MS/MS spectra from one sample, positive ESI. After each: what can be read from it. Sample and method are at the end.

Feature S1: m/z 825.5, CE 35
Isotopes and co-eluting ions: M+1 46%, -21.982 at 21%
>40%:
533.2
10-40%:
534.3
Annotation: Tentative composition C45H70NaO12+. A better scan would help confirm this. Observed at 3060 s.

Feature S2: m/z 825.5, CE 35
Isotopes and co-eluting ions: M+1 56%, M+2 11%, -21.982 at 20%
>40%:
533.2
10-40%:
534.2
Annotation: Tentative composition C45H70NaO12+. A better scan would help confirm this. Observed at 3061 s.

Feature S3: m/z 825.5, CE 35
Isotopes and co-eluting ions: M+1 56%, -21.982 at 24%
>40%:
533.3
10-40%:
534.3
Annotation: Tentative composition C45H70NaO12+. A better scan would help confirm this. Estimated probability 0.70. Observed at 3062 s.
Structure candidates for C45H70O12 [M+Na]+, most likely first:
  arabidopside B, CCC=CCC1C(=O)C=CC1CCCCCCCC(=O)OCC(COC1OC(CO)C(O)C(O)C1O)OC(=O)CCCCCCCC1C=CC(=O)C1CC=CCC: 30%
  something else: 70%

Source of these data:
Listed for the study as a whole: Arabidopsis thaliana, blank sample
Mass spectrometer: LTQ-FT (Thermo Fisher Scientific)
Sample metadata: ecotype: Col-0; tissue: leaf; genotype: wild-type; organism: Arabidopsis thaliana
Dataset: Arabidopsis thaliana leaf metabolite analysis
